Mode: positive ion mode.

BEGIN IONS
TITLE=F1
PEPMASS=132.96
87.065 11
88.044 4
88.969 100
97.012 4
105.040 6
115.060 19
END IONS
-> Reads as inorganic or metal-containing ion. A better scan would help confirm this. Confidence 0.78. Elutes at 6.2 min.

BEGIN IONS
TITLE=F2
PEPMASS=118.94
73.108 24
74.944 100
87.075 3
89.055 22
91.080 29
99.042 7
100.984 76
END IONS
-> Reads as inorganic or metal-containing ion. Confidence 0.80. Elutes at 6.1 min.

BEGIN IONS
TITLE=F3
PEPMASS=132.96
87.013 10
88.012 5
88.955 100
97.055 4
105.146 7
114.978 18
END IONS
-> Reads as inorganic or metal-containing ion. A better scan would help confirm this. Confidence 0.78. Elutes at 6.2 min.

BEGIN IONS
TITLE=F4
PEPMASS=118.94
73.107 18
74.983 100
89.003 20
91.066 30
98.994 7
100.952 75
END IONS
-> Reads as inorganic or metal-containing ion. A better scan would help confirm this. Confidence 0.78. Elutes at 6.1 min.

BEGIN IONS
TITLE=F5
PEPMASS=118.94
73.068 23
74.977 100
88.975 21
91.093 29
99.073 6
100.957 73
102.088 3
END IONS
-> Reads as inorganic or metal-containing ion. A better scan would help confirm this. Confidence 0.78. Elutes at 6.2 min.

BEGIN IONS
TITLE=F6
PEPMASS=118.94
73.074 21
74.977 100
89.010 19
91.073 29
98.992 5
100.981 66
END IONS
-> Reads as inorganic or metal-containing ion. A better scan would help confirm this. Confidence 0.78. Elutes at 6.1 min.

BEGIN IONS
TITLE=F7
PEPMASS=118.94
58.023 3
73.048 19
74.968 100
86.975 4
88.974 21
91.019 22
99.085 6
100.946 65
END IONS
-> Reads as inorganic or metal-containing ion. A better scan would help confirm this. Confidence 0.78. Elutes at 6.1 min.

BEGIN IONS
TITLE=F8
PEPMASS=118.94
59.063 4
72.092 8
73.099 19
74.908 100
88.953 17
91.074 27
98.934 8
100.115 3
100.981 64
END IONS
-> Reads as inorganic or metal-containing ion. A better scan would help confirm this. Confidence 0.78. Elutes at 6.2 min.

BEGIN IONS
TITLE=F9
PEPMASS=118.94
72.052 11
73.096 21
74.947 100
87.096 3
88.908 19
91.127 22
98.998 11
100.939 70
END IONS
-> Reads as inorganic or metal-containing ion. A better scan would help confirm this. Confidence 0.78. Elutes at 6.3 min.

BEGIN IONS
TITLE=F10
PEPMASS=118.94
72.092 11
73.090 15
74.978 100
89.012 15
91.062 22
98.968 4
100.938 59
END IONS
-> Reads as inorganic or metal-containing ion. A better scan would help confirm this. Confidence 0.78. Elutes at 6.1 min.

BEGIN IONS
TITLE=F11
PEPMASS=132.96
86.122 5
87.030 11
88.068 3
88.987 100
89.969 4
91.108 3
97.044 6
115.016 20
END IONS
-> Reads as inorganic or metal-containing ion. A better scan would help confirm this. Confidence 0.78. Elutes at 6.2 min.

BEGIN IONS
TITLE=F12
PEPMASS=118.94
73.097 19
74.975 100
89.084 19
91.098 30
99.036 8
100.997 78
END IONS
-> Reads as inorganic or metal-containing ion. A better scan would help confirm this. Confidence 0.78. Elutes at 6.2 min.

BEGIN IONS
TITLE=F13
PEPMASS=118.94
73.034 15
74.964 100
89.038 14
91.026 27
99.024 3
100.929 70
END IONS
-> Reads as inorganic or metal-containing ion. A better scan would help confirm this. Confidence 0.78. Elutes at 6.2 min.

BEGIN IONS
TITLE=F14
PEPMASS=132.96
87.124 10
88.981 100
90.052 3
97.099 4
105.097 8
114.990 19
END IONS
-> Reads as inorganic or metal-containing ion. A better scan would help confirm this. Confidence 0.78. Elutes at 6.1 min.

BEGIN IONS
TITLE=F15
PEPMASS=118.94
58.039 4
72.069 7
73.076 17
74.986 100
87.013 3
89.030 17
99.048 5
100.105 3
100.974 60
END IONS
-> Reads as inorganic or metal-containing ion. A better scan would help confirm this. Confidence 0.78. Elutes at 6.2 min.

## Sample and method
MS platform: LTQ Orbitrap Velos (Thermo Scientific)
Run type: pooled QC
Data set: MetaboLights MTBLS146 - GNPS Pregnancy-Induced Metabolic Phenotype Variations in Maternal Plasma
Keywords: Homo sapiens
Repository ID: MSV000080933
